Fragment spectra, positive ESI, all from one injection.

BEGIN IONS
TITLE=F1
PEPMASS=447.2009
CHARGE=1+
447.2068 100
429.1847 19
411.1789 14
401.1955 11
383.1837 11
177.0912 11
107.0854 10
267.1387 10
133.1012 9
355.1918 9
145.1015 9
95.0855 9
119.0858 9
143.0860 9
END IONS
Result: Low-mass fragments fit 145.1015 C11H13+, 143.0860 C11H11+, 133.1012 C10H13+, 119.0858 C9H11+, 107.0854 C8H11+, 95.0855 C7H11+. No confident formula. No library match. Observed at 7.3 min.

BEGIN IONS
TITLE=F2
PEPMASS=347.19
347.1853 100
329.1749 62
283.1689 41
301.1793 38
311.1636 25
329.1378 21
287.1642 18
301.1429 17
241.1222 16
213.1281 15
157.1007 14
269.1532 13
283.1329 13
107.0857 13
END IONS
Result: Low-mass fragments fit 107.0857 C8H11+. No confident formula. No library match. Observed at 7.3 min.

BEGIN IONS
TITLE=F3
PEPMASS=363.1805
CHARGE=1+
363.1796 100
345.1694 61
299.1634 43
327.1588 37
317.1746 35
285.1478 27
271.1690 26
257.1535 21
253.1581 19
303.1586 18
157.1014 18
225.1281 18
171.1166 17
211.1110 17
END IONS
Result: Low-mass fragments fit 171.1166 C13H15+. No confident formula. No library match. Observed at 7.3 min.

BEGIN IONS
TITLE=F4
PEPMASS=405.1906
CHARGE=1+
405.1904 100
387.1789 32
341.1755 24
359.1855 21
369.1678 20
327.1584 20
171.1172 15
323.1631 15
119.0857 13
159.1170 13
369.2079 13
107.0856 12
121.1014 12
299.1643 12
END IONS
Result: Low-mass fragments fit 171.1172 C13H15+, 159.1170 C12H15+, 121.1014 C9H13+, 119.0857 C9H11+, 107.0856 C8H11+. No confident formula. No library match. Observed at 7.3 min.

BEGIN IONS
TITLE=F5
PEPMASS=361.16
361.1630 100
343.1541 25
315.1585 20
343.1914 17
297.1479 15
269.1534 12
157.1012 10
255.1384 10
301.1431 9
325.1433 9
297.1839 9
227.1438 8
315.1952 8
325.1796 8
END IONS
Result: No confident formula. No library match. Observed at 7.3 min.

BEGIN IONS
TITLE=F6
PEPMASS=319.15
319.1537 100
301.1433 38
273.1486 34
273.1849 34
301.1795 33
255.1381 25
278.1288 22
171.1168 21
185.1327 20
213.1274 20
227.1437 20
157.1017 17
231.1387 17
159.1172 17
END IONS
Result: Low-mass fragments fit 159.1172 C12H15+. No confident formula. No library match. Observed at 7.3 min.

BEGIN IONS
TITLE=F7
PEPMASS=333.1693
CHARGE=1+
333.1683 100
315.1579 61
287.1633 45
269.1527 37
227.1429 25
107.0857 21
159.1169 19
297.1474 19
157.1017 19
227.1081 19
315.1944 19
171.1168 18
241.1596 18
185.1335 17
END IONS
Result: Low-mass fragments fit 171.1168 C13H15+, 159.1169 C12H15+, 107.0857 C8H11+. No confident formula. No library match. Observed at 7.4 min.

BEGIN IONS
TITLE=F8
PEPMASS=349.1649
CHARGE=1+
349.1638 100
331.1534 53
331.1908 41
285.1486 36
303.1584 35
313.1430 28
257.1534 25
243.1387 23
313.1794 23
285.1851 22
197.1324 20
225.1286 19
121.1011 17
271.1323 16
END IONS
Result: Low-mass fragments fit 121.1011 C9H13+. No confident formula. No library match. Observed at 7.4 min.

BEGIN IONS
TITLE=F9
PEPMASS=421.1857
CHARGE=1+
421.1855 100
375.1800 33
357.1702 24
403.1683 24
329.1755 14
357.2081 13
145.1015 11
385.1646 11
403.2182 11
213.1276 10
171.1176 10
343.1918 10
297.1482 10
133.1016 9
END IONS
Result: Low-mass fragments fit 145.1015 C11H13+, 133.1016 C10H13+. No confident formula. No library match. Observed at 7.4 min.

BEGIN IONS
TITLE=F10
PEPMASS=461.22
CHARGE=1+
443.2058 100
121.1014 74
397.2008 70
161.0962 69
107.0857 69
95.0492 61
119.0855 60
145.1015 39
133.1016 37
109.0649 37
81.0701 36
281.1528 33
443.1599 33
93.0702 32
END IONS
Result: Low-mass fragments fit 145.1015 C11H13+, 133.1016 C10H13+, 121.1014 C9H13+, 119.0855 C9H11+, 109.0649 C7H9O+, 107.0857 C8H11+, 95.0492 C6H7O+, 93.0702 C7H9+, 81.0701 C6H9+. No confident formula. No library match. Observed at 7.4 min.

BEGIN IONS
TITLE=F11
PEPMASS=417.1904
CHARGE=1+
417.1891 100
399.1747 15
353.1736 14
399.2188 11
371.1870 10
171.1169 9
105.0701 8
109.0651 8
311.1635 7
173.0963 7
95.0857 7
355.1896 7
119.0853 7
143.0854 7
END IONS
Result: Low-mass fragments fit 171.1169 C13H15+, 143.0854 C11H11+, 119.0853 C9H11+, 109.0651 C7H9O+, 105.0701 C8H9+, 95.0857 C7H11+. No confident formula. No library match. Observed at 7.4 min.

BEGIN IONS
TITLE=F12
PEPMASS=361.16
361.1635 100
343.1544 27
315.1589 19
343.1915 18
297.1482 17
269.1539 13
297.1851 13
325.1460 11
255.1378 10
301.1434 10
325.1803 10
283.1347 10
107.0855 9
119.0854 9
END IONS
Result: Low-mass fragments fit 119.0854 C9H11+, 107.0855 C8H11+. No confident formula. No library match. Observed at 7.4 min.

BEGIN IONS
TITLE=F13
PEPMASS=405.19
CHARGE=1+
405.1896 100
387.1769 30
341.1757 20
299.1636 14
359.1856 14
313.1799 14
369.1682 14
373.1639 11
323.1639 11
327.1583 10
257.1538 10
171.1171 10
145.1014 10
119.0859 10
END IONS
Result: Low-mass fragments fit 171.1171 C13H15+, 145.1014 C11H13+, 119.0859 C9H11+. No confident formula. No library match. Observed at 7.4 min.

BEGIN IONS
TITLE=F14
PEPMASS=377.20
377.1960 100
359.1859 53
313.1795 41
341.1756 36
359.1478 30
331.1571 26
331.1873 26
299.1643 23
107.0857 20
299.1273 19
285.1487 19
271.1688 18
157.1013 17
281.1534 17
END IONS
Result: Likely calcium adduct ion: CaC17H36NO3Cl+. Observed at 7.4 min.

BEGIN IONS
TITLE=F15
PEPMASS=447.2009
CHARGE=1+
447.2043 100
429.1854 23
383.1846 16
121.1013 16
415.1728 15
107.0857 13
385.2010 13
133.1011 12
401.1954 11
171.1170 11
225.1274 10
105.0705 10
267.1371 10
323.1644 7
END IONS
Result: Low-mass fragments fit 171.1170 C13H15+, 133.1011 C10H13+, 121.1013 C9H13+, 107.0857 C8H11+, 105.0705 C8H9+. No confident formula. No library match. Observed at 7.5 min.

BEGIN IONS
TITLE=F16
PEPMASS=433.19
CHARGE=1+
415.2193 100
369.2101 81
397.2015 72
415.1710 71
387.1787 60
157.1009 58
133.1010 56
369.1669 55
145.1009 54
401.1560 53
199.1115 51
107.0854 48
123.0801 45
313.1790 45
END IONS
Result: Low-mass fragments fit 145.1009 C11H13+, 133.1010 C10H13+, 123.0801 C8H11O+, 107.0854 C8H11+. No confident formula. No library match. Observed at 7.5 min.

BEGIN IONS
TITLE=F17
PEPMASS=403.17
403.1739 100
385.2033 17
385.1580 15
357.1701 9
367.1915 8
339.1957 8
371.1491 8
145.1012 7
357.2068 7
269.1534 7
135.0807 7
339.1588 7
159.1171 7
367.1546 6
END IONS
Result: Low-mass fragments fit 159.1171 C12H15+, 145.1012 C11H13+, 135.0807 C9H11O+. No confident formula. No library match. Observed at 7.5 min.

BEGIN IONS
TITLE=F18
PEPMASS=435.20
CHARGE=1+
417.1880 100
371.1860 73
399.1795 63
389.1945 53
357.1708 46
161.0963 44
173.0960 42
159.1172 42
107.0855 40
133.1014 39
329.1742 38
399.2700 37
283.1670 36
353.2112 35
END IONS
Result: Low-mass fragments fit 159.1172 C12H15+, 133.1014 C10H13+, 107.0855 C8H11+. No confident formula. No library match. Observed at 7.6 min.

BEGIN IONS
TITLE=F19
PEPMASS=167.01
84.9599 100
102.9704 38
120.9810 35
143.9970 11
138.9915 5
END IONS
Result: Likely calcium adduct ion: CaC3H8N2O2Na+. Observed at 7.6 min.

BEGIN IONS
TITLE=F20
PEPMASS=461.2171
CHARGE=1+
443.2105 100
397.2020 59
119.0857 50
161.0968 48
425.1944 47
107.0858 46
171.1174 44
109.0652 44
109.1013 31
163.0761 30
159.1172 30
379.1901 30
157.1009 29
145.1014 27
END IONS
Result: Low-mass fragments fit 171.1174 C13H15+, 159.1172 C12H15+, 145.1014 C11H13+, 119.0857 C9H11+, 109.1013 C8H13+, 109.0652 C7H9O+, 107.0858 C8H11+. No confident formula. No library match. Observed at 7.6 min.

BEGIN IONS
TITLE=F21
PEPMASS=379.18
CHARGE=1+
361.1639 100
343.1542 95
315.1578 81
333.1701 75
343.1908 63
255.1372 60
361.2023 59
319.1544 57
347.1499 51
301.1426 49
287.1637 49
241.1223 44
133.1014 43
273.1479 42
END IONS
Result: Likely calcium adduct ion: CaC16H34NO4Cl+. Observed at 7.6 min.

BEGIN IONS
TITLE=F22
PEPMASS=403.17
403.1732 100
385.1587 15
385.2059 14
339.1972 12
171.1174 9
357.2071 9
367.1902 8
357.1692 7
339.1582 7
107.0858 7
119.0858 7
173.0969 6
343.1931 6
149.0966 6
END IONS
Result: Low-mass fragments fit 171.1174 C13H15+, 149.0966 C10H13O+, 119.0858 C9H11+, 107.0858 C8H11+. No confident formula. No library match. Observed at 7.6 min.

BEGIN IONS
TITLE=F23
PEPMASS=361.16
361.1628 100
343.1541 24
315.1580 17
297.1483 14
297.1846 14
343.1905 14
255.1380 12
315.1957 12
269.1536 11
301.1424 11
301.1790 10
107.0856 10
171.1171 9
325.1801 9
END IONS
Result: Low-mass fragments fit 171.1171 C13H15+, 107.0856 C8H11+. No confident formula. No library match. Observed at 7.6 min.

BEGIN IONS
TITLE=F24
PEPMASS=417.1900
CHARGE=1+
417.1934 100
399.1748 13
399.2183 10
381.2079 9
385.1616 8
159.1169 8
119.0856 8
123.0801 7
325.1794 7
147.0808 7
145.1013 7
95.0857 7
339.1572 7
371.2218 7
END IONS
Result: Low-mass fragments fit 159.1169 C12H15+, 145.1013 C11H13+, 123.0801 C8H11O+, 119.0856 C9H11+, 95.0857 C7H11+. No confident formula. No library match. Observed at 7.6 min.

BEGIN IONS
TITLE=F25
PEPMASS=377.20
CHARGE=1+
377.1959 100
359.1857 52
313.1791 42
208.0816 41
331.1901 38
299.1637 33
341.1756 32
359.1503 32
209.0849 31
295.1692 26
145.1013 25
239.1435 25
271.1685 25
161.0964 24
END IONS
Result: Likely calcium adduct ion: CaC17H36NO3Cl+. Observed at 7.6 min.

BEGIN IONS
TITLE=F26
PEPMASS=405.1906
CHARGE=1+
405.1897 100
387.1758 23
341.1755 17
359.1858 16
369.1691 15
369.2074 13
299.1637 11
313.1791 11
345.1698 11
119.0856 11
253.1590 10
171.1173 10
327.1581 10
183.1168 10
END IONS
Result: Low-mass fragments fit 171.1173 C13H15+, 119.0856 C9H11+. No confident formula. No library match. Observed at 7.7 min.

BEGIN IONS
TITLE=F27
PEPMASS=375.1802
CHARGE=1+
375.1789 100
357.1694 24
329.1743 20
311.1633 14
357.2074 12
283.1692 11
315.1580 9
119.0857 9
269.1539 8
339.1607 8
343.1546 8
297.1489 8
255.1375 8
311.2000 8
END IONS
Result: Low-mass fragments fit 119.0857 C9H11+. No confident formula. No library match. Observed at 7.7 min.

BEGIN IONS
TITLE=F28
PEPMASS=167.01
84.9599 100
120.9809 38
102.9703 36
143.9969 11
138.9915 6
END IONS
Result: Likely calcium adduct ion: CaC3H8N2O2Na+. Observed at 7.7 min.

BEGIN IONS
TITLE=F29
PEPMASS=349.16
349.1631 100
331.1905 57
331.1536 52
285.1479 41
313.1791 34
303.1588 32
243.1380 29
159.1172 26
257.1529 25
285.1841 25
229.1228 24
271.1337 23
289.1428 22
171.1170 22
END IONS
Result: Likely calcium adduct ion: CaC14H31NO4S+. Observed at 7.7 min.

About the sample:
Source given for the study: environmental samples
Acquired on: Q Exactive
Run details: latitude and longitude as deposited: 34.85 N, 121.46 W; material: seawater dissolved organic matter; extract: PPL solid-phase extraction, methanol elution; method: C18 reverse phase, positive ESI, Q Exactive
Study: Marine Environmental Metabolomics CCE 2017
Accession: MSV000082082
